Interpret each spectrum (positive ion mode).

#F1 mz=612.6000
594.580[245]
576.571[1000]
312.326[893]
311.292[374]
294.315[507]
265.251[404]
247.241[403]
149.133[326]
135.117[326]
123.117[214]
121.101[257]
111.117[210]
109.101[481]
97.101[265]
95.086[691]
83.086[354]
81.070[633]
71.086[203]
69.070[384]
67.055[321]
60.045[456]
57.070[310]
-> Fragments with one fitting formula: 149.133 C11H17+, 123.117 C9H15+, 111.117 C8H15+, 109.101 C8H13+, 97.101 C7H13+, 95.086 C7H11+, 83.086 C6H11+, 81.070 C6H9+, 71.086 C5H11+, 69.070 C5H9+, 67.055 C5H7+, 60.045 C2H6NO+, 57.070 C4H9+. Retention time: 7.4 min.

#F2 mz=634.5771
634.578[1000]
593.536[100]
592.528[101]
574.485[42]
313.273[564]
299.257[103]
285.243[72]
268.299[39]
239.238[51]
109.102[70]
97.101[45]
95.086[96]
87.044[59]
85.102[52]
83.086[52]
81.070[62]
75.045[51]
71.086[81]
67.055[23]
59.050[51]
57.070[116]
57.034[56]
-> Formula candidates: C40H76NO4+, score 0.81. Under C40H76NO4+: fragments: 592.528 C37H70NO4+, 313.273 C19H37O3+, 299.257 C18H35O3+, 285.243 C17H33O3+, 268.299 C18H38N+, 239.238 C16H31O+, 109.102 C8H13+, 97.101 C7H13+, 95.086 C7H11+, 87.044 C4H7O2+, 85.102 C6H13+, 83.086 C6H11+, 81.070 C6H9+, 75.045 C3H7O2+, 71.086 C5H11+, 67.055 C5H7+, 59.050 C3H7O+, 57.070 C4H9+, 57.034 C3H5O+. Retention time: 7.4 min.

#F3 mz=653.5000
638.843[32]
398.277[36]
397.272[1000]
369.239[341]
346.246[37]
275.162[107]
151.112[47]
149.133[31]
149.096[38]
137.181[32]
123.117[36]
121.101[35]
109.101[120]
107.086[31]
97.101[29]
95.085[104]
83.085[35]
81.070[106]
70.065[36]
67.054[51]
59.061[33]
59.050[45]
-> Fragments with one fitting formula: 109.101 C8H13+, 95.085 C7H11+, 81.070 C6H9+, 67.054 C5H7+. Retention time: 7.4 min.

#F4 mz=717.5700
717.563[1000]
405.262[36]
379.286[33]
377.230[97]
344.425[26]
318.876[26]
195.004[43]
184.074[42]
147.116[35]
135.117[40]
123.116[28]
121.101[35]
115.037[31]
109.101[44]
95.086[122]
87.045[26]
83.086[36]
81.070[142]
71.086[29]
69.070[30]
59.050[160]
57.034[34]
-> Fragments with one fitting formula: 147.116 C11H15+, 109.101 C8H13+, 95.086 C7H11+, 87.045 C4H7O2+, 83.086 C6H11+, 81.070 C6H9+, 71.086 C5H11+, 69.070 C5H9+, 59.050 C3H7O+, 57.034 C3H5O+. Formula candidates: C44H77O7+, score 0.14. Retention time: 7.5 min.

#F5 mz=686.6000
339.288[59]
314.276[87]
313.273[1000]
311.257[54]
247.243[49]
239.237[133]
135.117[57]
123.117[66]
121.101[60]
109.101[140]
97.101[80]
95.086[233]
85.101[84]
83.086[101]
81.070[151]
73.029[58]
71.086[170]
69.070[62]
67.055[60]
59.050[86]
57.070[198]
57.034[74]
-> Fragments with one fitting formula: 123.117 C9H15+, 109.101 C8H13+, 97.101 C7H13+, 95.086 C7H11+, 85.101 C6H13+, 83.086 C6H11+, 81.070 C6H9+, 73.029 C3H5O2+, 71.086 C5H11+, 69.070 C5H9+, 67.055 C5H7+, 59.050 C3H7O+, 57.070 C4H9+, 57.034 C3H5O+. Retention time: 7.5 min.

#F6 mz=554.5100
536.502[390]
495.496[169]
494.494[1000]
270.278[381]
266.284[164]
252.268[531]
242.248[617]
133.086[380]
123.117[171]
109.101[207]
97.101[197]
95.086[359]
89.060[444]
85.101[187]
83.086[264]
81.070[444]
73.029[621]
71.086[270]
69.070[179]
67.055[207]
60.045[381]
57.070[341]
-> Ion C34H68NO4+, likely [M+H]+ of C34H67NO4; structure open. Retention time: 7.5 min.
Fragment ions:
- 536.502 = C34H66NO3+ (H2O lost)
- 494.494 = C32H64NO2+ (C2H4O2 lost)
- 270.278 = C17H36NO+
- 266.284 = C18H36N+
- 252.268 = C17H34N+
- 242.248 = C15H32NO+
- 123.117 = C9H15+
- 109.101 = C8H13+
- 97.101 = C7H13+
- 95.086 = C7H11+
- 85.101 = C6H13+
- 83.086 = C6H11+
- 81.070 = C6H9+
- 73.029 = C3H5O2+
- 71.086 = C5H11+
- 69.070 = C5H9+
- 67.055 = C5H7+
- 60.045 = C2H6NO+
- 57.070 = C4H9+

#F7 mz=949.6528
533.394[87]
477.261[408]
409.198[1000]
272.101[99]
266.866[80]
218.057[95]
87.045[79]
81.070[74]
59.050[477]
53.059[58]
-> Fragments with one fitting formula: 87.045 C4H7O2+, 81.070 C6H9+, 59.050 C3H7O+. Retention time: 7.6 min.

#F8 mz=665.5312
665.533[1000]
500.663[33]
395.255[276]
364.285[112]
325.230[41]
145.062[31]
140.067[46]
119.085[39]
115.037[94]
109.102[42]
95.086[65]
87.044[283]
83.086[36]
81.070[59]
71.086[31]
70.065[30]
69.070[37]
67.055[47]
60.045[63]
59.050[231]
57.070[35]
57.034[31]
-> Fragments with one fitting formula: 119.085 C9H11+, 109.102 C8H13+, 95.086 C7H11+, 87.044 C4H7O2+, 83.086 C6H11+, 81.070 C6H9+, 71.086 C5H11+, 70.065 C4H8N+, 69.070 C5H9+, 67.055 C5H7+, 60.045 C2H6NO+, 59.050 C3H7O+, 57.070 C4H9+, 57.034 C3H5O+. Retention time: 7.6 min.

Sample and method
Species: Homo sapiens
Acquired on: Q Exactive
Run details: clinical group: healthy; method: C18 positive ESI, Q Exactive; material: feces; extract: ethanol-water (9:1)
Data set: Amerindians UrbanizationGradient
